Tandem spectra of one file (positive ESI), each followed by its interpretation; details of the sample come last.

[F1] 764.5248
117.091:1[C6H13O2+] 380.248:1 389.252:1 409.262:1 438.290:1 438.792:1 439.292:1 467.307:1 496.332:1 496.835:1 505.333:1[C26H50O7P+] 525.353:1 554.369:1 554.871:1 583.390:1 621.425:1[C36H62O6P+ (C7H13NO2 lost)] 679.463:1[C39H68O7P+ (C4H7NO lost)] 737.504:1 764.525:100[C43H75NO8P+ (precursor)]
Best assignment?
Ion formula probably C43H75NO8P+. It comes off at 661 s.

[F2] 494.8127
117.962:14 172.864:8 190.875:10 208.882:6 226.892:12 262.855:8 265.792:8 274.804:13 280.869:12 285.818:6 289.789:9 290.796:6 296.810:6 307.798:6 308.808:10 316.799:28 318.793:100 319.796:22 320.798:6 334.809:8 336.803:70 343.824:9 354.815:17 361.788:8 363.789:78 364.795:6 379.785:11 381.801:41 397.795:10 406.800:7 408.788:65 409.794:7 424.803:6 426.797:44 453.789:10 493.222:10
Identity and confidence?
Reads as inorganic or metal-containing ion. It comes off at 662 s.

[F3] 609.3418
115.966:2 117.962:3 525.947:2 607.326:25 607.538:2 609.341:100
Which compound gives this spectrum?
Reads as siloxane background ion. A better scan would help confirm this. It comes off at 662 s.

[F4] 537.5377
281.297:22[C18H37N2+] 282.281:100[C18H36NO+] 283.284:24 299.308:20[C18H39N2O+] 300.312:6 318.793:5
What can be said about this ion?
Tentatively N-[2-(hexadecanoylamino)ethyl]hexadecanamide, CCCCCCCCCCCCCCCC(=O)NCCNC(=O)CCCCCCCCCCCCCCC or a related isomer (C34H68N2O2, [M+H]+). Class: Fatty Acyls. It comes off at 675 s.
Candidates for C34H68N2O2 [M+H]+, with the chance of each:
  66% N-[2-(hexadecanoylamino)ethyl]hexadecanamide, CCCCCCCCCCCCCCCC(=O)NCCNC(=O)CCCCCCCCCCCCCCC
  34% other

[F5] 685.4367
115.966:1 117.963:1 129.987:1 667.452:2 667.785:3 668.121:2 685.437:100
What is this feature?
Ion formula probably C42H63NaO4P+. Another ion of the same compound would help confirm this. It comes off at 678 s.

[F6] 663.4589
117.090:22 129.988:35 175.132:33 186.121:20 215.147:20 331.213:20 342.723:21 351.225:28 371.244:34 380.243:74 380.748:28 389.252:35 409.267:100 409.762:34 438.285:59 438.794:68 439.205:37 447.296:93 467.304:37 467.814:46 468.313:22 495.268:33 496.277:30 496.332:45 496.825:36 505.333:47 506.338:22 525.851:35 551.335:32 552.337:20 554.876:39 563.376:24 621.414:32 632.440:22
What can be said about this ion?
Ion formula probably C42H64O4P+. A better scan would help confirm this. It comes off at 682 s.

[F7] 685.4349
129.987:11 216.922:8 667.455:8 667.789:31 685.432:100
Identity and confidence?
Ion formula C42H63NaO4P+; adduct and structure open. Another ion of the same compound would help confirm this. It comes off at 687 s.

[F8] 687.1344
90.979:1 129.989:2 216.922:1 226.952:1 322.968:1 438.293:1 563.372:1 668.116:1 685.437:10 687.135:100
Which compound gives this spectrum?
Reads as inorganic or metal-containing ion. A better scan would help confirm this. It comes off at 690 s.

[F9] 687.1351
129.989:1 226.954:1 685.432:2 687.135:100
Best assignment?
Reads as inorganic or metal-containing ion. A better scan would help confirm this. It comes off at 694 s.

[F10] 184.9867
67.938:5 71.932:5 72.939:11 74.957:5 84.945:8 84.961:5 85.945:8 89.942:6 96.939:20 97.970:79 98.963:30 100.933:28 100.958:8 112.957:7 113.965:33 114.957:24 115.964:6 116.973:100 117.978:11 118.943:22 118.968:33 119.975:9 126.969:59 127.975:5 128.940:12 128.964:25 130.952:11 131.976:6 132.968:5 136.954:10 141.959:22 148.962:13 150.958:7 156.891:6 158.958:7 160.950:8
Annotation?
Reads as inorganic or metal-containing ion. It comes off at 734 s.

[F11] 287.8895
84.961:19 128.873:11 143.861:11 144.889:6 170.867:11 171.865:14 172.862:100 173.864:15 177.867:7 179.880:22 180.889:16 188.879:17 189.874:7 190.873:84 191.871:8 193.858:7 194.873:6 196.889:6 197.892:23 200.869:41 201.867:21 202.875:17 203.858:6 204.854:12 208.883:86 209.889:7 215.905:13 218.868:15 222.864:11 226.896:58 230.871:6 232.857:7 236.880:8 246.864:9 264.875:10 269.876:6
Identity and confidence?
Reads as inorganic or metal-containing ion. It comes off at 742 s.

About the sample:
Organism: Homo sapiens
Acquired on: maXis
Treatment: before probiotic supplement
Method: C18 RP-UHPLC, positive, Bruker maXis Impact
Material: rectal swab
Clinical group: pregnant
Dataset: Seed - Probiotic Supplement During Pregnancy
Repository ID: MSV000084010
